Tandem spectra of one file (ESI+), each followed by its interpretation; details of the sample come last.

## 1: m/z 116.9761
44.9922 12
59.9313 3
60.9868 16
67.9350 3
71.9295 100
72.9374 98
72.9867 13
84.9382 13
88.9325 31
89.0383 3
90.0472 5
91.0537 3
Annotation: Reads as inorganic or metal-containing ion. Estimated probability 0.80.

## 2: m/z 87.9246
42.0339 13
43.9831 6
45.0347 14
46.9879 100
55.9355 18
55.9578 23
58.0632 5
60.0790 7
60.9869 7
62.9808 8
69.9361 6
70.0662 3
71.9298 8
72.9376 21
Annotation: Reads as inorganic or metal-containing ion. Estimated probability 0.80.

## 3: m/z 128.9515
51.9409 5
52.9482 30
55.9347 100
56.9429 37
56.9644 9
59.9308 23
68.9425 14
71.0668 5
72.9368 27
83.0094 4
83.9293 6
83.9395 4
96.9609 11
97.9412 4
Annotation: Reads as inorganic or metal-containing ion. Estimated probability 0.80.

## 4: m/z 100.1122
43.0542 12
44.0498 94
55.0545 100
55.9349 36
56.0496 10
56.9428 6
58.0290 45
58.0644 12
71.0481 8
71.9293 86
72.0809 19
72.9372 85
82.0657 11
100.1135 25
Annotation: Ion C6H14N+, likely [M+H]+ of C6H13N; structure open.

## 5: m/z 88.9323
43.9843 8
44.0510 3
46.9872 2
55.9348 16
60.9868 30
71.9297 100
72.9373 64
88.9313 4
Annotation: Reads as inorganic or metal-containing ion. Estimated probability 0.80.

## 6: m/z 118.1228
44.0500 78 C2H6N+ loss of C4H10O
45.0342 55 C2H5O+ loss of C4H11N
46.0662 10
58.0654 66 C3H8N+ loss of C3H8O
59.0733 100
67.9345 4
71.9297 3
72.0808 67 C4H10N+ loss of C2H6O
72.9364 9
74.0969 18 C4H12N+ loss of C2H4O
85.9374 4
91.0542 6
100.1117 53 C6H14N+ loss of H2O
118.1221 27 C6H16NO+ precursor
Annotation: Likely N,N-Diethylethanolamine, CCN(CC)CCO (C6H15NO, [M+H]+). Class: Organonitrogen compounds. Estimated probability 0.80.
Candidates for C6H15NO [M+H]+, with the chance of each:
- 0.80 N,N-Diethylethanolamine, CCN(CC)CCO
- 0.20 not listed

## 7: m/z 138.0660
42.0343 90 C2H4N+ loss of C4H4N2O
55.9346 28
56.0498 20 C3H6N+ loss of C3H2N2O
69.0447 21 C3H5N2+ loss of C3H3NO
72.9371 6
81.0440 7 C4H5N2+ loss of C2H3NO
81.9377 100
83.0602 16 C4H7N2+ loss of C2HNO
95.0481 4
109.0391 7 C5H5N2O+ loss of CH3N
109.9434 5
110.0710 8 C5H8N3+ loss of CO
123.0428 17 C5H5N3O+•
138.0655 6 C6H8N3O+ precursor
Annotation: Ion C6H8N3O+, likely [M+H]+ of C6H7N3O; structure open. Estimated probability 0.82.

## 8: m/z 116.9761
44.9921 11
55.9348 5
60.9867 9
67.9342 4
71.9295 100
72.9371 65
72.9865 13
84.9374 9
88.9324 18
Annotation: Reads as inorganic or metal-containing ion. Estimated probability 0.80.

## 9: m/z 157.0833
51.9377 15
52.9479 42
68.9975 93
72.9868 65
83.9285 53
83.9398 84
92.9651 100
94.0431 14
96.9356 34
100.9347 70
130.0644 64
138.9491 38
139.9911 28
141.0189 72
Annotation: No annotation.

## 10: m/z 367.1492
130.0653 21 C9H8N+
132.0799 21 C9H10N+
144.0788 22
156.0777 22
188.0705 60 C11H10NO2+
202.0838 12
218.0642 10 C8H12NO6+
229.0968 100 C13H13N2O2+
247.1099 10
258.1148 16
276.1235 25 C15H18NO4+ loss of C2H5NO3
331.1253 17
332.1118 57 C17H18NO6+ loss of H2O + NH3
349.1396 27 C17H21N2O6+ loss of H2O
Annotation: Likely 1-beta-D-Glucopyranosyl-L-tryptophan, NC(Cc1cn(C2OC(CO)C(O)C(O)C2O)c2ccccc12)C(=O)O or a close isomer (C17H22N2O7, [M+H]+). Estimated probability 0.84.
Candidates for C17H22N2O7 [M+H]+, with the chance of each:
- 0.30 Tryptophan 2-C-mannoside, NC(Cc1c(C2OC(CO)C(O)C(O)C2O)[nH]c2ccccc12)C(=O)O
- 0.22 1-beta-D-Glucopyranosyl-L-tryptophan, NC(Cc1cn(C2OC(CO)C(O)C(O)C2O)c2ccccc12)C(=O)O
- 0.03 O=C(O)C1Cc2c([nH]c3ccccc23)C(C(O)C(O)C(O)C(O)CO)N1
- 0.45 not listed

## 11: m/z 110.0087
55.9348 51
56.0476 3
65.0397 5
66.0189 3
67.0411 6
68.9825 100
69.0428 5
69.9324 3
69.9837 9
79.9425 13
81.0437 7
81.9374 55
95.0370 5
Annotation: Reads as inorganic or metal-containing ion. Estimated probability 0.80.

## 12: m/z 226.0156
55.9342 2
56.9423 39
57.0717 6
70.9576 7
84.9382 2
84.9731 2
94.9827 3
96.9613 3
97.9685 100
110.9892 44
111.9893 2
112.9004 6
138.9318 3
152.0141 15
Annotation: Reads as inorganic or metal-containing ion. Estimated probability 0.80.

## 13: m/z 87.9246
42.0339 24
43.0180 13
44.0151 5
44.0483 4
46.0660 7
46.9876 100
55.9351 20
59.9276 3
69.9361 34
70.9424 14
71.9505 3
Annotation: Reads as inorganic or metal-containing ion. Estimated probability 0.80.

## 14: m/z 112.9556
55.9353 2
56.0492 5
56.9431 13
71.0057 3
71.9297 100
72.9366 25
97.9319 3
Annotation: Reads as inorganic or metal-containing ion. Estimated probability 0.80.

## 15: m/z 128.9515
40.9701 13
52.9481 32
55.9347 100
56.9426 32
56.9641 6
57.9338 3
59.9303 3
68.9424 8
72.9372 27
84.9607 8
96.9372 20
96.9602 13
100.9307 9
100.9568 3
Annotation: Reads as inorganic or metal-containing ion. Estimated probability 0.80.

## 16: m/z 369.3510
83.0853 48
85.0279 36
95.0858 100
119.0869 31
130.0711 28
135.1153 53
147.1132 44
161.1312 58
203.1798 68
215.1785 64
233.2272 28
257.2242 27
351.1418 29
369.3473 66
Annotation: Formula candidates: C27H45+ 0.55. If C27H45+: assigned ions: 257.2242 C19H29+, 233.2272 C17H29+, 215.1785 C16H23+, 203.1798 C15H23+, 161.1312 C12H17+, 95.0858 C7H11+, 83.0853 C6H11+.

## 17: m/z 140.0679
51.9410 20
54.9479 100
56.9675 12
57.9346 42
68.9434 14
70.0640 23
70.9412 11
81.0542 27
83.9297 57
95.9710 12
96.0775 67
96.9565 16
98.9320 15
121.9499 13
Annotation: Losses from the precursor: CO2 to 96.0775. Fragments with one fitting formula: 70.0640 C4H8N+. Possible markers: 70.0640 (proline immonium).

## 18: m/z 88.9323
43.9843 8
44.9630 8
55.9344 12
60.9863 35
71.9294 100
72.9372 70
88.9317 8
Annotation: Reads as inorganic or metal-containing ion. Estimated probability 0.80.

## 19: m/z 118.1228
44.0501 100 C2H6N+ loss of C4H10O
44.9921 7
45.0340 41 C2H5O+ loss of C4H11N
55.9346 3
58.0656 94 C3H8N+ loss of C3H8O
59.0732 100
67.9352 7
71.9300 9
72.0810 66 C4H10N+ loss of C2H6O
72.9371 17
73.9374 6
74.0964 37 C4H12N+ loss of C2H4O
100.1125 58 C6H14N+ loss of H2O
118.1226 33 C6H16NO+ precursor
Annotation: Likely N,N-Diethylethanolamine, CCN(CC)CCO (C6H15NO, [M+H]+). Estimated probability 0.79.
Candidates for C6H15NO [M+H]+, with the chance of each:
- 0.79 N,N-Diethylethanolamine, CCN(CC)CCO
- 0.21 not listed

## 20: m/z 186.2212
41.0395 31 C3H5+
51.9400 6
57.0700 89 C4H9+
72.0782 6
74.0963 14 C4H12N+
81.0324 7
84.9602 13
113.9424 5
124.9641 7
129.0114 11
130.1590 31 C8H20N+ loss of C4H8
141.8652 4
170.0652 3
186.2200 100 C12H28N+ precursor
Annotation: Tentative composition C12H28N+. This spectrum alone may not be enough to confirm it. Estimated probability 0.84.

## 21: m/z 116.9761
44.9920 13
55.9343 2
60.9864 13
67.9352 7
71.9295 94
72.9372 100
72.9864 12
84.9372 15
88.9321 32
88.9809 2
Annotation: Reads as inorganic or metal-containing ion. Estimated probability 0.80.

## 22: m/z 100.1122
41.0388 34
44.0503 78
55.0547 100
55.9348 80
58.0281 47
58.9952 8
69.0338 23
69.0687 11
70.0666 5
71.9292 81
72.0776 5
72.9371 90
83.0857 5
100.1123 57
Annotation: Ion C6H14N+, likely [M+H]+ of C6H13N; structure open.

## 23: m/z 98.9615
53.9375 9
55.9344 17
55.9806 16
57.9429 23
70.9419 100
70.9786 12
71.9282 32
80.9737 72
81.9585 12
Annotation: Reads as inorganic or metal-containing ion. Estimated probability 0.80.

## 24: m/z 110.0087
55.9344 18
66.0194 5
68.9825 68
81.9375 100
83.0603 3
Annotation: Reads as inorganic or metal-containing ion. Estimated probability 0.80.

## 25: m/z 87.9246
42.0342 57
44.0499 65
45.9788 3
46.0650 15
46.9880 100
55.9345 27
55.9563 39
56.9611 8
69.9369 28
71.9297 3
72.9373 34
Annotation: Reads as inorganic or metal-containing ion. Estimated probability 0.80.

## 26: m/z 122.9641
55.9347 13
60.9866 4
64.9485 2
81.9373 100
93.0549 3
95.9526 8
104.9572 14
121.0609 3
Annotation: Reads as inorganic or metal-containing ion. Estimated probability 0.80.

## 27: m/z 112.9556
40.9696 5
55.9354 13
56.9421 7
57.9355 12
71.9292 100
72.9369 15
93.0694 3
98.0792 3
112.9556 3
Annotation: Reads as inorganic or metal-containing ion. Estimated probability 0.80.

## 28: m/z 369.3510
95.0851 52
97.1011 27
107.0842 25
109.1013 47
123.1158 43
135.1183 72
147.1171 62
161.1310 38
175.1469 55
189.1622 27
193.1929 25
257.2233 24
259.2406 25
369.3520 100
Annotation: The ion is C27H45+.

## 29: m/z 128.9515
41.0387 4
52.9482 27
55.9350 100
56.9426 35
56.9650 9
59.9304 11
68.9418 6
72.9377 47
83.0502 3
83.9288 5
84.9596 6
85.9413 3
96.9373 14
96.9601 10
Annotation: Reads as inorganic or metal-containing ion. Estimated probability 0.80.

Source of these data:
Organism or sample type: Homo sapiens
Acquired on: 6545 Q-TOF LC/MS
Data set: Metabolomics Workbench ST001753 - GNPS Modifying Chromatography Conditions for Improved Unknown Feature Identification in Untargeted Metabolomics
